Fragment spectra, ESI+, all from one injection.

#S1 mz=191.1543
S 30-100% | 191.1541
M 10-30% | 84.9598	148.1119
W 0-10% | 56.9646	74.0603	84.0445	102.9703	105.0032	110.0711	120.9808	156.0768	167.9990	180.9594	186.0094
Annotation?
Tentative composition C12H19N2+. tR 21 s.

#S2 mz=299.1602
S 30-100% | 211.1074 [C10H15N2O3+ (loss of C4H8O2)]	299.1601 [precursor]
M 10-30% | 240.1470 [C12H20N2O3+•]
W 0-10% | 70.0654 [C4H8N+]	84.0808	136.0616	137.0452	166.0724	191.1183	209.1277	218.9832	225.1229	255.0978 [C11H15N2O5+ (loss of C3H8)]	284.1376
What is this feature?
Likely formula C14H22N2O5 ([M+H]+, ion C14H23N2O5+). Confidence 0.84. tR 28 s.

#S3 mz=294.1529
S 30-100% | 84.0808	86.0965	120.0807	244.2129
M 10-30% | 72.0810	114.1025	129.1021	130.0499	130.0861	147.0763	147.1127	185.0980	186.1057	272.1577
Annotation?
By mass alone: 147.1127 C6H15N2O2+, 147.0763 C5H11N2O3+, 130.0861 C6H12NO2+, 130.0499 C5H8NO3+, 129.1021 C6H13N2O+, 120.0807 C8H10N+, 114.1025 C5H12N3+, 86.0965 C5H12N+, 84.0808 C5H10N+, 72.0810 C4H10N+. Possible markers: 120.0807 (phenylalanine immonium), 86.0965 (leucine or isoleucine immonium), 84.0808 (lysine or pipecolate immonium). No confident formula. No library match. tR 34 s.

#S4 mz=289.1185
S 30-100% | 130.0502 [C5H8NO3+]	130.0651 [C9H8N+]	144.0806 [C10H10N+]	170.0599 [C11H8NO+]
M 10-30% | 56.0500 [C3H6N+]	70.0654 [C4H8N+]	86.0966 [C5H12N+]	102.0549 [C4H8NO2+]	132.0806 [C9H10N+]	289.1173 [precursor]
W 0-10% | 74.0602 [C3H8NO+]	84.0809 [C5H10N+]	142.0650 [C10H8N+]	175.1185
Which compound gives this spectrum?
Tentative composition C15H17N2O4+. Confidence 0.81. tR 42 s.

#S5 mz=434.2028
S 30-100% | 130.0501 [C5H8NO3+]	130.0648 [C9H8N+]	147.0764 [C5H11N2O3+]	159.0919 [C10H11N2+]	248.1251
M 10-30% | 84.0444 [C4H6NO+]	101.0711 [C4H9N2O+]	170.0446 [C7H8NO4+]	170.0600 [C11H8NO+]	170.0961 [C12H12N+]	242.1287 [C14H16N3O+]	243.1151	271.1071 [C15H15N2O3+]	417.1748
Best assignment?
Likely CC(O)C(NC(=O)C(N)Cc1c[nH]c2ccccc12)C(=O)NC(CCC(N)=O)C(=O)O or a close isomer (C20H27N5O6, [M+H]+). Class: Polypeptides. Confidence 0.71. tR 45 s.
Ranked candidates for C20H27N5O6 [M+H]+: 0.71 CC(O)C(NC(=O)C(N)Cc1c[nH]c2ccccc12)C(=O)NC(CCC(N)=O)C(=O)O; 0.29 none of these

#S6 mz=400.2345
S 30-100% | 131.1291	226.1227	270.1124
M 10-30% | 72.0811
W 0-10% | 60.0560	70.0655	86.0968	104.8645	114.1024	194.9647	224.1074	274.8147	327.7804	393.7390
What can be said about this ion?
Candidate ion formulas, none certain: C21H30N5O3+, score 0.75. If right, neutral C21H29N5O3, [M+H]+. Under C21H30N5O3+: peaks explained: 270.1124 C16H16NO3+, 226.1227 C15H16NO+, 224.1074 C15H14NO+, 131.1291 C5H15N4+, 114.1024 C5H12N3+, 86.0968 C5H12N+, 72.0811 C4H10N+, 70.0655 C4H8N+. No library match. tR 54 s.

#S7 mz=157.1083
S 30-100% | 98.0600 [C5H8NO+ (loss of CH5N3)]	130.0652	157.1083 [precursor]
M 10-30% | 55.0547 [C4H7+]	72.0811 [C4H10N+ (loss of C2H3N3O)]	86.0964 [C5H12N+ (loss of CHN3O)]	88.0757 [C4H10NO+ (loss of C2H3N3)]	98.0963	115.0866 [C5H11N2O+ (loss of CH2N2)]
W 0-10% | 70.0654 [C4H8N+ (loss of C2H5N3O)]	71.0858	97.0760 [C5H9N2+ (loss of CH4N2O)]	102.0912 [C5H12NO+ (loss of CHN3)]	114.1024 [C5H12N3+ (loss of HNCO)]
What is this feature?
Likely formula C6H12N4O ([M+H]+, ion C6H13N4O+). Confidence 0.86. tR 61 s.
Ranked candidates for C6H12N4O [M+H]+: 0.12 N-(diaminomethylidene)pyrrolidine-1-carboxamide, NC(N)=NC(=O)N1CCCC1; 0.03 CC(C)=COC(=N)N=C(N)N (in silico); 0.85 none of these

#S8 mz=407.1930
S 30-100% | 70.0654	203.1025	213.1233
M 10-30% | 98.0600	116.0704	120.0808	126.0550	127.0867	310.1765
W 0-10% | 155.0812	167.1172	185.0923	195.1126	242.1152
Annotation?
By mass alone: 155.0812 C7H11N2O2+, 127.0867 C6H11N2O+, 126.0550 C6H8NO2+, 120.0808 C8H10N+, 116.0704 C5H10NO2+, 98.0600 C5H8NO+, 70.0654 C4H8N+. Possible markers: 70.0654 (proline immonium). Candidate ion formulas, none certain: C19H27N4O6+, score 0.20. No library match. tR 66 s.

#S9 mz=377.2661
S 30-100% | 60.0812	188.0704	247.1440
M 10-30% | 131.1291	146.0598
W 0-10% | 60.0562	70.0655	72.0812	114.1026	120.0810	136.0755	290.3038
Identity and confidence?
By mass alone: 131.1291 C5H15N4+, 72.0812 C4H10N+, 70.0655 C4H8N+, 60.0812 C3H10N+. No confident formula. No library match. tR 73 s.

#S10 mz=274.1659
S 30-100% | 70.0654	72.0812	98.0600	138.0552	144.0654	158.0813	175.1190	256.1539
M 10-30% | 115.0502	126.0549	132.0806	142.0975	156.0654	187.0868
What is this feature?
By mass alone: 158.0813 C7H12NO3+, 156.0654 C7H10NO3+, 144.0654 C6H10NO3+, 142.0975 C6H12N3O+, 126.0549 C6H8NO2+, 98.0600 C5H8NO+, 72.0812 C4H10N+, 70.0654 C4H8N+. Possible markers: 70.0654 (proline immonium). No confident formula. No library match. tR 82 s.

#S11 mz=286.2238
S 30-100% | 70.0654 [C4H8N+]	127.0865 [C6H11N2O+]	155.0815 [C7H11N2O2+]	286.2235 [precursor]
M 10-30% | 114.1026 [C5H12N3+]	128.1069 [C7H14NO+]
W 0-10% | 72.0811 [C4H10N+]	86.0964 [C5H12N+]	116.0703	128.0704 [C6H10NO2+]	156.1018	189.1231	229.1552
What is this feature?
Tentative composition C13H28N5O2+. This spectrum alone may not be enough to confirm it. Confidence 0.61. tR 83 s.

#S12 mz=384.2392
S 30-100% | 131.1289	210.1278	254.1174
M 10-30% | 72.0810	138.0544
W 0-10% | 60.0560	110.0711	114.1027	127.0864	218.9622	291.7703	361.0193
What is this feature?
Candidate ion formulas, none certain: C21H30N5O2+, score 0.69. If right, neutral C21H29N5O2, [M+H]+. Under C21H30N5O2+: fragment formulas: 254.1174 C16H16NO2+, 210.1278 C15H16N+, 138.0544 C7H8NO2+, 131.1289 C5H15N4+, 127.0864 C6H11N2O+, 114.1027 C5H12N3+, 110.0711 C5H8N3+, 72.0810 C4H10N+. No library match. tR 96 s.

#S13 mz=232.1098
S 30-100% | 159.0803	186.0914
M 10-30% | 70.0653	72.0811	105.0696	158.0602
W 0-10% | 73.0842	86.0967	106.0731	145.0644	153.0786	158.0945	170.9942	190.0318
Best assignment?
Tentative composition C12H19KNO+. This ion alone may not settle the call. tR 96 s.

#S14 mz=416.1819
S 30-100% | 120.0808 [C8H10N+]	136.0757 [C8H10NO+]	283.1440 [C17H19N2O2+]
M 10-30% | 86.0966 [C5H12N+]	352.1842
W 0-10% | 69.0923	72.0808 [C4H10N+]	125.8771	127.8944	210.1980
What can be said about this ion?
[M+H]+ of C21H25N3O6; a weak lead is Phe-Tyr-Ser, NC(Cc1ccccc1)C(=O)NC(Cc1ccc(O)cc1)C(=O)NC(CO)C(=O)O or something close to it. Confidence 0.51. tR 99 s.
Ranked candidates for C21H25N3O6 [M+H]+: 0.31 Phe-Tyr-Ser, NC(Cc1ccccc1)C(=O)NC(Cc1ccc(O)cc1)C(=O)NC(CO)C(=O)O; 0.12 Tyr-Phe-Ser, NC(Cc1ccc(O)cc1)C(=O)NC(Cc1ccccc1)C(=O)NC(CO)C(=O)O; 0.08 Ser-Tyr-Phe, NC(CO)C(=O)NC(Cc1ccc(O)cc1)C(=O)NC(Cc1ccccc1)C(=O)O; 0.07 Tyr-Ser-Phe, NC(Cc1ccc(O)cc1)C(=O)NC(CO)C(=O)NC(Cc1ccccc1)C(=O)O; 0.06 Phe-Ser-Tyr, NC(Cc1ccccc1)C(=O)NC(CO)C(=O)NC(Cc1ccc(O)cc1)C(=O)O; 0.36 none of these

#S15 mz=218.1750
S 30-100% | 145.0842	158.1540 [C9H20NO+ (loss of C2H4O2)]	200.1646 [C11H22NO2+ (loss of H2O)]	218.1747 [precursor]
M 10-30% | 84.0809 [C5H10N+]	102.0549 [C4H8NO2+]	140.1434 [C9H18N+ (loss of C2H6O3)]	144.0805	147.1131	158.1181 [C8H16NO2+ (loss of C3H8O)]	172.1326 [C9H18NO2+ (loss of C2H6O)]
W 0-10% | 71.0859 [C5H11+]	72.0811 [C4H10N+]	88.1123 [C5H14N+]
What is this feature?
[M+H]+ of C11H23NO3; a weak lead is CCCCCCCNC(C(=O)O)C(C)O or something close to it. Class: Carboxylic acids and derivatives. Confidence 0.62. tR 101 s.
Ranked candidates for C11H23NO3 [M+H]+: 0.27 CCCCCCCNC(C(=O)O)C(C)O; 0.73 none of these

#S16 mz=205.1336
S 30-100% | 146.0600 [C9H8NO+ (loss of C3H9N)]	188.0706	205.1336 [precursor]
W 0-10% | 60.0448 [C2H6NO+]	70.0653 [C4H8N+]	73.9903	118.0651 [C8H8N+ (loss of C4H9NO)]	120.0809 [C8H10N+ (loss of C4H7NO)]	132.0807 [C9H10N+ (loss of C3H7NO)]	138.9482	144.0808 [C10H10N+ (loss of C2H7NO)]	152.0316	159.0922 [C10H11N2+ (loss of C2H6O)]	188.1082
Annotation?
Composition C12H17N2O+; not identified further. Class: Indoles and derivatives. Confidence 1.00. tR 104 s.

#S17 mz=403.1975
S 30-100% | 70.0655 [C4H8N+]	125.0709 [C6H9N2O+]	159.0913 [C10H11N2+]	256.1449 [C15H18N3O+]	284.1390 [C16H18N3O2+]
M 10-30% | 72.0812 [C4H10N+]	86.0965 [C5H12N+]	289.1187 [C15H17N2O4+]	306.1453 [C15H20N3O4+ (loss of C5H7NO)]	403.2010 [precursor]
W 0-10% | 130.0653 [C9H8N+]	180.0394 [C7H6N3O3+]	288.1347 [C15H18N3O3+]	385.1894
Which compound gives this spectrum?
Likely CC(O)C(NC(=O)C(Cc1c[nH]c2ccccc12)NC(=O)C1CCCN1)C(=O)O or a close isomer (C20H26N4O5, [M+H]+). Class: Carboxylic acids and derivatives. Confidence 0.75. tR 120 s.
Ranked candidates for C20H26N4O5 [M+H]+: 0.75 CC(O)C(NC(=O)C(Cc1c[nH]c2ccccc12)NC(=O)C1CCCN1)C(=O)O; 0.25 none of these

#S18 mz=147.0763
S 30-100% | 84.0445 [C4H6NO+ (loss of CH5NO2)]	84.0809	130.0499 [C5H8NO3+ (loss of NH3)]
M 10-30% | 91.0542	124.0149	130.0863
W 0-10% | 87.0997	101.0710 [C4H9N2O+ (loss of CH2O2)]	102.0551 [C4H8NO2+ (loss of CH3NO)]	105.0698	119.0493	119.0855	123.9643	129.0697
Best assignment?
Likely formula C5H10N2O3 ([M+H]+, ion C5H11N2O3+). A better scan would help confirm this. Confidence 0.88. tR 125 s.
Ranked candidates for C5H10N2O3 [M+H]+: 0.36 CC(=O)NCC(N)C(=O)O; 0.17 2-acetamido-3-aminopropanoic acid, CC(=O)NC(CN)C(=O)O; 0.47 none of these

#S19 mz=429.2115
S 30-100% | 70.0655 [C4H8N+]	151.0477 [C5H8N2NaO2+]	169.0587 [C5H10N2NaO3+]	203.1027 [C8H15N2O4+]	429.2113 [precursor]
M 10-30% | 86.0966 [C5H12N+]	152.0318 [C5H7NNaO3+]	301.1537 [C17H21N2O3+]	384.1897 [C19H27N3NaO4+ (loss of CH3NO)]	412.1846 [C20H27N3NaO5+ (loss of NH3)]
W 0-10% | 72.0813 [C4H10N+]	142.0633 [C8H9NNa+]	188.0686 [C9H11NNaO2+]	215.1388 [C10H19N2O3+]
Annotation?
[M+Na]+ of C20H30N4O5; a weak lead is Leu-Phe-Gln, CC(C)CC(N)C(=O)NC(Cc1ccccc1)C(=O)NC(CCC(N)=O)C(=O)O or something close to it. This ion alone may not settle the call. Confidence 0.51. tR 126 s.

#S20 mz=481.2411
S 30-100% | 70.0655 [C4H8N+]	110.0713 [C5H8N3+]	156.0770 [C6H10N3O2+]	227.1029 [C10H15N2O4+]
M 10-30% | 199.1079 [C9H15N2O3+]	255.1454 [C11H19N4O3+]	481.2417 [precursor]
W 0-10% | 72.0810 [C4H10N+]	86.0965 [C5H12N+]	120.0806 [C8H10N+]	136.0757 [C8H10NO+]	202.0641 [C15H8N+]	237.1343 [C11H17N4O2+]	326.1702 [C15H24N3O5+]
Best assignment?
Tentative composition C21H33N6O7+. This ion alone may not settle the call. Confidence 0.90. tR 130 s.

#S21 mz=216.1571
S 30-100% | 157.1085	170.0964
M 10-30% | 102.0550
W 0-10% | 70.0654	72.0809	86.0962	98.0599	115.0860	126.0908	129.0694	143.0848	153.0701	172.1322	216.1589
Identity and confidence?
By mass alone: 157.1085 C6H13N4O+. No confident formula. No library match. tR 136 s.

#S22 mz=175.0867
S 30-100% | 130.0651 [C9H8N+ (loss of CH3NO)]
M 10-30% | 60.0561	70.0654 [C4H8N+]	116.0706
W 0-10% | 72.0810	130.0972	158.0601 [C10H8NO+ (loss of NH3)]	158.0923	175.0868 [precursor]
What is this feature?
Tentatively indole-3-acetamide, NC(=O)Cc1c[nH]c2ccccc12 (C10H10N2O, [M+H]+). Confidence 0.56. tR 137 s.
Ranked candidates for C10H10N2O [M+H]+: 0.56 indole-3-acetamide, NC(=O)Cc1c[nH]c2ccccc12; 0.44 none of these

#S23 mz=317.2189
S 30-100% | 84.0809 [C5H10N+]	86.0965 [C5H12N+]	129.1021 [C6H13N2O+]	130.0862 [C6H12NO2+]	143.1178 [C7H15N2O+]	147.1127 [C6H15N2O2+]	204.1343 [C8H18N3O3+]	317.2184 [precursor]
M 10-30% | 70.0655 [C4H8N+]	186.1231 [C8H16N3O2+]
W 0-10% | 72.0810 [C4H10N+]	75.0554 [C2H7N2O+]	101.1072 [C5H13N2+]	171.1129 [C8H15N2O2+]
Annotation?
[M+H]+ of C14H28N4O4; a weak lead is isoleucylglycyllysine, CCC(C)C(N)C(=O)NCC(=O)NC(CCCCN)C(=O)O or something close to it. Class: Polypeptides. Confidence 0.51. tR 142 s.
Ranked candidates for C14H28N4O4 [M+H]+: 0.15 leucylglycyllysine, CC(C)CC(N)C(=O)NCC(=O)NC(CCCCN)C(=O)O; 0.06 isoleucylglycyllysine, CCC(C)C(N)C(=O)NCC(=O)NC(CCCCN)C(=O)O; 0.79 none of these

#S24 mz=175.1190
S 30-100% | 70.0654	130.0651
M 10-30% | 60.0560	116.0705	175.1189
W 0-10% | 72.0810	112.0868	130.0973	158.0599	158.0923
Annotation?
Likely Arginine, NC(N)=NCCCC(N)C(=O)O (C6H14N4O2, [M+H]+). Much of the strong signal is not assigned to this ion. tR 143 s.

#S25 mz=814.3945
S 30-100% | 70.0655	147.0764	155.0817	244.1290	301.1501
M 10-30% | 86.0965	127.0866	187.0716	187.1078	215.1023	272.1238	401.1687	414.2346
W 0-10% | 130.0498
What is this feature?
By mass alone: 155.0817 C7H11N2O2+, 147.0764 C5H11N2O3+, 130.0498 C5H8NO3+, 127.0866 C6H11N2O+, 86.0965 C5H12N+, 70.0655 C4H8N+. Possible markers: 70.0655 (proline immonium). No confident formula. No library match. tR 147 s.

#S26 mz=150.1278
S 30-100% | 122.0681	150.1277 [precursor]
M 10-30% | 94.0733	105.0699 [C8H9+ (loss of C2H7N)]	133.1012
W 0-10% | 56.0500 [C3H6N+ (loss of C7H10)]	93.0699 [C7H9+ (loss of C3H7N)]	94.0653 [C6H8N+ (loss of C4H8)]	104.0580	107.0856 [C8H11+ (loss of C2H5N)]	108.0523	108.0808 [C7H10N+ (loss of C3H6)]	121.0647	122.0964 [C8H12N+ (loss of C2H4)]
What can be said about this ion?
Composition C10H16N+; not identified further. Confidence 0.99. tR 149 s.

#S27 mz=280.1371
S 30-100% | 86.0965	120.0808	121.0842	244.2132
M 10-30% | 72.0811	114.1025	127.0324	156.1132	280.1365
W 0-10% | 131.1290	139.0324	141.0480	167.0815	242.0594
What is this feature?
By mass alone: 167.0815 C8H11N2O2+, 156.1132 C7H14N3O+, 131.1290 C5H15N4+, 120.0808 C8H10N+, 114.1025 C5H12N3+, 86.0965 C5H12N+, 72.0811 C4H10N+. Possible markers: 120.0808 (phenylalanine immonium), 86.0965 (leucine or isoleucine immonium). No confident formula. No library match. tR 150 s.

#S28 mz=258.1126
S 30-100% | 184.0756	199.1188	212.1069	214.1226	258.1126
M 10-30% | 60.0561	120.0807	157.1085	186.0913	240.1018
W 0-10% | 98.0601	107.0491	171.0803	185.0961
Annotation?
Precursor loses H2O to 240.1018, CO2 to 214.1226, CH2O2 to 212.1069. By mass alone: 157.1085 C6H13N4O+, 120.0807 C8H10N+, 107.0491 C7H7O+, 98.0601 C5H8NO+. No confident formula. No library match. tR 151 s.

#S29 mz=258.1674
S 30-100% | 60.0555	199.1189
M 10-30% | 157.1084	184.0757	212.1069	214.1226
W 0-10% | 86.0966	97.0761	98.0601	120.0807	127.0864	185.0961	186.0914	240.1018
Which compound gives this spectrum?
By mass alone: 157.1084 C6H13N4O+, 97.0761 C5H9N2+, 86.0966 C5H12N+. No confident formula. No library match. tR 153 s.

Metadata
Source given for the study: environmental samples
Acquired on: Q Exactive
Preparation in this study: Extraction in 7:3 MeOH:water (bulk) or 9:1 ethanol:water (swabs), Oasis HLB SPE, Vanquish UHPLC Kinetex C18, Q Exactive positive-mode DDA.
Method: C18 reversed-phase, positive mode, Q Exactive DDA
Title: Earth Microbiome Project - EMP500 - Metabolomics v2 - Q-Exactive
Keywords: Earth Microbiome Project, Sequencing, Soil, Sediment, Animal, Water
